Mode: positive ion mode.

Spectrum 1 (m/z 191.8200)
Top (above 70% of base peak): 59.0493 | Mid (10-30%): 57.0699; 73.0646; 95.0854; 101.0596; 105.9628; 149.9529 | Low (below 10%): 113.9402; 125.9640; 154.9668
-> Formula: undetermined. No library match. tR 6.9 min.

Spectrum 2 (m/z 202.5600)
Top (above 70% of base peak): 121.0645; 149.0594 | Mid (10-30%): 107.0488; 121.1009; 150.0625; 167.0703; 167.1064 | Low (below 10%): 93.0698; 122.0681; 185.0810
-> Formula: undetermined. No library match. tR 6.9 min.

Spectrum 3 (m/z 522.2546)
Top (above 70% of base peak): 85.0283 [C4H5O2+] | Mid (10-30%): 83.0490 [C5H7O+]; 85.0646 [C5H9O+]; 87.0440 [C4H7O2+]; 99.0438 [C5H7O2+]; 133.0646 [C9H9O+]; 137.0595 [C8H9O2+]; 151.0752 [C9H11O2+]; 161.0804 [C7H13O4+]; 165.0906 [C10H13O2+]
-> Ion formula probably C23H40NO12+. tR 6.9 min.

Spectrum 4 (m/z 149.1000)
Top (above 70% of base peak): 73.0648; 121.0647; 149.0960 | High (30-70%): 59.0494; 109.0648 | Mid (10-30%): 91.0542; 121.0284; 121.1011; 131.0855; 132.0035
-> Fragments with one fitting formula: 73.0648 C4H9O+, 59.0494 C3H7O+. Formula: undetermined. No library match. tR 7.0 min.

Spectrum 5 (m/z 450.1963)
Top (above 70% of base peak): 207.1012 [C12H15O3+] | High (30-70%): 161.0598 [C10H9O2+]; 189.0907 [C12H13O2+] | Low (below 10%): 149.0961; 161.0964; 208.1054; 212.1422; 217.2423; 345.7053; 405.4771
-> Ion formula probably C19H32NO11+. tR 7.1 min.

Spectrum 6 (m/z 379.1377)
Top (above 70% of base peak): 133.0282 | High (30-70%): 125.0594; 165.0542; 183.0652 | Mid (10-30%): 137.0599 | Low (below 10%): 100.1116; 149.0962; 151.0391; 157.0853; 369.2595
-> Fragments with one fitting formula: 149.0962 C10H13O+, 137.0599 C8H9O2+, 125.0594 C7H9O2+, 100.1116 C6H14N+. Formula: undetermined. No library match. tR 7.1 min.

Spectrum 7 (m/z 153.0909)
Top (above 70% of base peak): 73.0647 [C4H9O+ loss of C5H4O] | High (30-70%): 89.0596; 135.1013 | Mid (10-30%): 79.0541 [C6H7+ loss of C3H6O2]; 93.0698 [C7H9+ loss of C2H4O2]; 107.0853 [C8H11+ loss of CH2O2]; 111.0803 [C7H11O+ loss of C2H2O]; 117.0909; 135.0804 [C9H11O+ loss of H2O]; 153.0908 [precursor]
-> Ion C9H13O2+, likely [M+H]+ of C9H12O2; structure open. tR 7.1 min.

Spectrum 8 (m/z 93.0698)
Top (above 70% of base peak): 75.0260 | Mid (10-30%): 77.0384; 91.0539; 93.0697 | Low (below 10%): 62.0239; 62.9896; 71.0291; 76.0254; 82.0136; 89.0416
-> Composition C7H9+; not identified further. Some main peaks are unassigned, so the spectrum may be mixed. tR 7.1 min.

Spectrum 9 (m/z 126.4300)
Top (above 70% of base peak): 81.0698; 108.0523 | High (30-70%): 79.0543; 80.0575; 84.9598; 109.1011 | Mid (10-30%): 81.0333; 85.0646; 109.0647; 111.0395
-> Formula: undetermined. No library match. tR 7.1 min.

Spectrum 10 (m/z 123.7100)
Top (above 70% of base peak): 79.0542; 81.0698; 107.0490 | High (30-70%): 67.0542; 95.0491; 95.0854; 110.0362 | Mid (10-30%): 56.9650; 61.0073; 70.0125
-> Formula: undetermined. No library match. tR 7.2 min.

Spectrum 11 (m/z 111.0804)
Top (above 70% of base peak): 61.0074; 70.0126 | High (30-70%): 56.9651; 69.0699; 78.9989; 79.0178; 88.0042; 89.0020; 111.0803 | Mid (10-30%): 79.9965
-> Ion C7H11O+, likely [M+H]+ of C7H10O; structure open. Some main peaks are unassigned, so the spectrum may be mixed. tR 7.2 min.

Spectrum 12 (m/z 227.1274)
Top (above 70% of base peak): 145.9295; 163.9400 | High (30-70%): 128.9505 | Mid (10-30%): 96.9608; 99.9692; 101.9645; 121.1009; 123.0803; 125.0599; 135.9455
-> Likely inorganic or metal-containing ion. tR 7.2 min.

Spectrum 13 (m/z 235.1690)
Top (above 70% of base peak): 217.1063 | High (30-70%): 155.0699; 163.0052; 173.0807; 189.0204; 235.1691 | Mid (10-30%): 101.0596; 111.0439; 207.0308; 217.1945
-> Ion formula probably C15H23O2+. Some main peaks are unassigned, so the spectrum may be mixed. tR 7.2 min.

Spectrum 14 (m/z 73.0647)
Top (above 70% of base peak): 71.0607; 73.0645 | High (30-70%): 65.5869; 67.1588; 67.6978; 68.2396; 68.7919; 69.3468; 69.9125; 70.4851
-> Composition C4H9O+; not identified further. A better scan would help confirm this. tR 7.2 min.

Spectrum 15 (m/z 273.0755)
Top (above 70% of base peak): 131.0493 [C9H7O+ loss of C6H6O4]; 133.0647 [C9H9O+ loss of C6H4O4]; 137.0597 [C8H9O2+ loss of C7H4O3] | High (30-70%): 88.0755; 123.0439 [C7H7O2+ loss of C8H6O3]; 165.0908 | Mid (10-30%): 135.0809; 148.0517 [C9H8O2+•]; 163.0757; 181.0862
-> Ion C15H13O5+, likely [M+H]+ of C15H12O5; structure open. tR 7.3 min.

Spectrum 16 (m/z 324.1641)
Top (above 70% of base peak): 271.1170 [C13H19O6+ loss of 2 H2O + NH3] | High (30-70%): 179.0699 [C10H11O3+ loss of C3H15NO5]; 241.0156 | Mid (10-30%): 123.0802 [C8H11O+]; 151.0748 [C9H11O2+ loss of C4H15NO6]; 197.0807 [C10H13O4+ loss of C3H13NO4]; 243.0157 | Low (below 10%): 170.9950; 259.0262; 289.1279 [C13H21O7+ loss of H2O + NH3]
-> A weak lead: MG 10:2;O4, C13H22O8, [M+NH4]+. tR 7.3 min.

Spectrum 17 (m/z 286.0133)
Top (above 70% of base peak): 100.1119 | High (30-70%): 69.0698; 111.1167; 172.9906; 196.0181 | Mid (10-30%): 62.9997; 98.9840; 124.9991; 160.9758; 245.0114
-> Fragments with one fitting formula: 69.0698 C5H9+. Formula: undetermined. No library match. tR 7.3 min.

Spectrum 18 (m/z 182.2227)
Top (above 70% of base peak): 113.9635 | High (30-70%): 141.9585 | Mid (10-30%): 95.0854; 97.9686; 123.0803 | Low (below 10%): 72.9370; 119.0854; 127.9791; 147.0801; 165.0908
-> Formula: undetermined. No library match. tR 7.3 min.

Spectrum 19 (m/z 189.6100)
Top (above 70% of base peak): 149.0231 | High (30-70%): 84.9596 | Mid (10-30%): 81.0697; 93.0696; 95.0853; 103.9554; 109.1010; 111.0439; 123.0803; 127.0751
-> Formula: undetermined. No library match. tR 7.3 min.

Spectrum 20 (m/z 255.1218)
Top (above 70% of base peak): 131.0488 [C9H7O+ loss of C4H12O4] | High (30-70%): 138.0676 [C8H10O2+•]; 163.0748 [C10H11O2+ loss of C3H8O3]; 166.0620 [C9H10O3+•]; 255.1197 [precursor] | Mid (10-30%): 137.0595 [C8H9O2+ loss of C5H10O3]; 151.0388 [C8H7O3+ loss of C5H12O2]; 151.0748 [C9H11O2+ loss of C4H8O3]; 181.0855 [C10H13O3+ loss of C3H6O2]; 213.9219
-> Ion C13H19O5+, likely [M+H]+ of C13H18O5; structure open. tR 7.3 min.

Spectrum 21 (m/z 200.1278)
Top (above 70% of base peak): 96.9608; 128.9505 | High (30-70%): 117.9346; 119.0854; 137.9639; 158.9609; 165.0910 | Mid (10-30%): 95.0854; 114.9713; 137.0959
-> Ion C10H18NO3+, likely [M+NH4]+ of C10H14O3; structure open. Some main peaks are unassigned, so the spectrum may be mixed. tR 7.3 min.

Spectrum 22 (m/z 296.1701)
Top (above 70% of base peak): 95.0854 [C7H11+] | High (30-70%): 141.0908 [C8H13O2+ loss of C4H13NO5]; 261.1330 [C12H21O6+ loss of H2O + NH3] | Mid (10-30%): 114.0914; 123.0803 [C8H11O+ loss of C4H15NO6]; 149.0229 [C8H5O3+ loss of C4H21NO4]; 159.1012 [C8H15O3+ loss of C4H11NO4]; 243.1225 [C12H19O5+ loss of 2 H2O + NH3] | Low (below 10%): 96.0886; 215.1277 [C11H19O4+ loss of CH7NO3]
-> A weak lead: MG 9:1;O3, C12H22O7, [M+NH4]+. tR 7.4 min.

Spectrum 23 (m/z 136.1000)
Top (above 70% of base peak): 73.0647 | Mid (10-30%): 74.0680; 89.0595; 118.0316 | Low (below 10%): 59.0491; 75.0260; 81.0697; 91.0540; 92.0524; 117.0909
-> Formula: undetermined. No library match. tR 7.4 min.

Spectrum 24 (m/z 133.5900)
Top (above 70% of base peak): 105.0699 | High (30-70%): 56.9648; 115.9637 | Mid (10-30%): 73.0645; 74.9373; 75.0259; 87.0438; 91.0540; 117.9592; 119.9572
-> Formula: undetermined. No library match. tR 7.4 min.

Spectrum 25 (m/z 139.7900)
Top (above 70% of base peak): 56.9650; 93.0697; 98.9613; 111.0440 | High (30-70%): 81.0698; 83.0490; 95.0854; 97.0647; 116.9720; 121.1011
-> Formula: undetermined. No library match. tR 7.5 min.

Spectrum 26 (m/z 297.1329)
Top (above 70% of base peak): 95.0854 [C7H11+]; 167.0699 [C9H11O3+ loss of C6H10O3] | High (30-70%): 141.0906 [C8H13O2+ loss of C7H8O4] | Mid (10-30%): 114.0910; 149.0234 [C8H5O3+ loss of C7H16O3]; 191.0705 [C11H11O3+ loss of C4H10O3]; 193.0860 [C11H13O3+ loss of C4H8O3]; 221.0797 [C12H13O4+ loss of C3H8O2]; 247.0968 [C14H15O4+ loss of CH6O2]; 261.1339
-> Ion formula probably C15H21O6+. tR 7.5 min.

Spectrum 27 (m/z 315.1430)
Top (above 70% of base peak): 167.0701 [C9H11O3+ loss of C6H12O4] | Mid (10-30%): 75.0439 [C3H7O2+]; 85.0283 [C4H5O2+]; 91.0540 [C7H7+]; 92.0575; 149.0596 [C9H9O2+ loss of C6H14O5]; 179.0700 [C10H11O3+ loss of C5H12O4]; 191.0701; 221.0804 [C12H13O4+ loss of C3H10O3]; 247.0959 [C14H15O4+ loss of CH8O3]
-> Ion formula probably C15H23O7+. tR 7.5 min.

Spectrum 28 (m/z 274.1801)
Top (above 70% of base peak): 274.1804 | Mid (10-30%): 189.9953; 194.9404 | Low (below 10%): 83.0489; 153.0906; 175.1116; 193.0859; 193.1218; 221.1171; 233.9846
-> Ion formula probably C17H24NO2+. tR 7.6 min.

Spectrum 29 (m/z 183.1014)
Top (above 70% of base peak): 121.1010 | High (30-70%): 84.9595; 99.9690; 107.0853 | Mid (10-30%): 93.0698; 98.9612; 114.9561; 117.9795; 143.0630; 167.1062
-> Ion formula probably C10H15O3+. tR 7.6 min.

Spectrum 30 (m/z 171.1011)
Top (above 70% of base peak): 130.9665 | High (30-70%): 93.0699 [C7H9+ loss of C2H6O3]; 99.0440 [C5H7O2+ loss of C4H8O]; 107.0855 [C8H11+ loss of CH2O2 + H2O]; 109.1011 [C8H13+ loss of CH2O3]; 111.0441 [C6H7O2+ loss of C3H8O]; 125.0961 [C8H13O+ loss of CH2O2]; 153.0908 [C9H13O2+ loss of H2O]; 171.1000 [precursor] | Mid (10-30%): 67.0543 [C5H7+ loss of C4H8O3]
-> Ion C9H15O3+, likely [M+H]+ of C9H14O3; structure open. tR 7.6 min.

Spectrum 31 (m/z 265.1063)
Top (above 70% of base peak): 213.1118 | High (30-70%): 83.0854 [C6H11+ loss of C8H6O5]; 111.0802 [C7H11O+ loss of C7H6O4]; 157.0856 [C8H13O3+ loss of C6H4O2]; 231.1223 | Mid (10-30%): 55.0542 [C4H7+]; 139.0751 [C8H11O2+ loss of C6H6O3]; 175.0963; 177.0904 [C11H13O2+ loss of C3H4O3]; 265.1041 [precursor]
-> Ion formula probably C14H17O5+. A better scan would help confirm this. tR 7.7 min.
Possible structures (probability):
  COc1cc(C2OCC3C(O)OCC23)cc(OC)c1O as [M+H-H2O]+: 31%
  COC(=O)C=CC=Cc1cc(OC)c(O)c(OC)c1 as [M+H]+: 4%
  not listed: 65%

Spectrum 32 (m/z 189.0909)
Top (above 70% of base peak): 59.0493 [C3H7O+ loss of C9H6O] | High (30-70%): 105.9627 | Mid (10-30%): 57.0701 [C4H9+ loss of C8H4O2]; 73.0646 [C4H9O+ loss of C8H4O]; 101.0596 [C5H9O2+ loss of C7H4]; 149.0232; 149.9526 | Low (below 10%): 113.9399; 125.9639; 154.9666
-> Ion formula probably C12H13O2+. tR 7.7 min.

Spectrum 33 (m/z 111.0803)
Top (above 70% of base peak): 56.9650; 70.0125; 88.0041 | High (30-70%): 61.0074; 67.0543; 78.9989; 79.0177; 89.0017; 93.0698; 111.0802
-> Ion C7H11O+, likely [M+H]+ of C7H10O; structure open. Some main peaks are unassigned, so the spectrum may be mixed. tR 7.8 min.

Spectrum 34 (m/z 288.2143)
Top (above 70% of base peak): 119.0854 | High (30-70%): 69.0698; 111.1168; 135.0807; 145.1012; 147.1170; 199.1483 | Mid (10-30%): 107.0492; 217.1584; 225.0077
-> Fragments with one fitting formula: 69.0698 C5H9+. Formula: undetermined. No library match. tR 7.8 min.

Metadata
The study covers: Bacteria, Fungi
Mass spectrometer: Q Exactive Plus
This injection: method: reverse phase LC-MS/MS, Q Exactive Plus; extract: 50% methanol soak; material: wood shavings extract
Data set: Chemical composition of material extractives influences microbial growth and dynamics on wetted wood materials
Keywords: metabolomics, built environment, wood
